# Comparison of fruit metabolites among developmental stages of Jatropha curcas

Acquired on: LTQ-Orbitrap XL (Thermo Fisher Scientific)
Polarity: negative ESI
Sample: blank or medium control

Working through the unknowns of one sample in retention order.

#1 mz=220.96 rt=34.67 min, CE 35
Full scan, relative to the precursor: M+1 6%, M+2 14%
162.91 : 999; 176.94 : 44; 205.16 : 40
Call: Tentative composition C8H5Cl2O3-. What was isolated is the M+2 isotope of that ion.

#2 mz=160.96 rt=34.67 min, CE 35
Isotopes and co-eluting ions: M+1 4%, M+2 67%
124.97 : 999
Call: Tentative composition C6H3Cl2O-. Possibly formed in the source.

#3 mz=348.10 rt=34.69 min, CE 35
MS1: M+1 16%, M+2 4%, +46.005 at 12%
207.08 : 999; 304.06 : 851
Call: Tentative composition C16H18N3O4S-. A better scan would help confirm this.

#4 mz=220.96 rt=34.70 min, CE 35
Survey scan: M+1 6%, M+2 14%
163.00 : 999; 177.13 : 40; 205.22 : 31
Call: Tentative composition C8H5Cl2O3-. What was isolated is the M+2 isotope of that ion.

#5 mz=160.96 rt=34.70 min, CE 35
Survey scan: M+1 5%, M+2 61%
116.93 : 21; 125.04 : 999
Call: Tentative composition C6H3Cl2O-. Possibly formed in the source.

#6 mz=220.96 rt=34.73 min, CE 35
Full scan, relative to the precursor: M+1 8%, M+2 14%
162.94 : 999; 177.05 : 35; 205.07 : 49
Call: Tentative composition C8H5Cl2O3-. What was isolated is the M+2 isotope of that ion.

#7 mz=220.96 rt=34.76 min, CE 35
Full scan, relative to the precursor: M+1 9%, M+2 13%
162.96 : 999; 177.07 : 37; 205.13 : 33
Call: Composition C8H5Cl2O3-; not identified further. What was isolated is the M+2 isotope of that ion.

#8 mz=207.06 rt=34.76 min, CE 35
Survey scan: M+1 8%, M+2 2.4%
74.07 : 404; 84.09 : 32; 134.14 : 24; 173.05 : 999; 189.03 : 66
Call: Tentative composition C10H11N2OS-. Possibly formed in the source.

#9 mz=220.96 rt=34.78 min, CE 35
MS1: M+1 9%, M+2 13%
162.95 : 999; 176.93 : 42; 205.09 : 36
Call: Tentative composition C8H5Cl2O3-. What was isolated is the M+2 isotope of that ion.

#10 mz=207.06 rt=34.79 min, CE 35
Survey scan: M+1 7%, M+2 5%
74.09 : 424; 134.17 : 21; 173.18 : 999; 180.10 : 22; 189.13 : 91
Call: Tentative composition C10H11N2OS-. Possibly formed in the source.

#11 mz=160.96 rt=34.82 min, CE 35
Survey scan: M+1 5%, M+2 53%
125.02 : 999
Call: Composition C6H3Cl2O-; not identified further. Possibly formed in the source.

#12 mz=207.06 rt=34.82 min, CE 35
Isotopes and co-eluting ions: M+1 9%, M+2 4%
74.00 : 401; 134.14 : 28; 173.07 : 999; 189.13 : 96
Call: Tentative composition C10H11N2OS-. Possibly formed in the source.

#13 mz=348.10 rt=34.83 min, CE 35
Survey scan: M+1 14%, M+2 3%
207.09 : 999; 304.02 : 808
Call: Tentative composition C16H18N3O4S-. A better scan would help confirm this.

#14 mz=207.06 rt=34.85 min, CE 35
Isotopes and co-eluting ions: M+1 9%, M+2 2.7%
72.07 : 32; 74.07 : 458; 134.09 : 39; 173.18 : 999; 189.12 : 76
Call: Tentative composition C10H11N2OS-. Possibly formed in the source.

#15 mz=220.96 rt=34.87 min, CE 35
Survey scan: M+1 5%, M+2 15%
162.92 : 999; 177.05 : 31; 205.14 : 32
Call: Composition C8H5Cl2O3-; not identified further. What was isolated is the M+2 isotope of that ion.
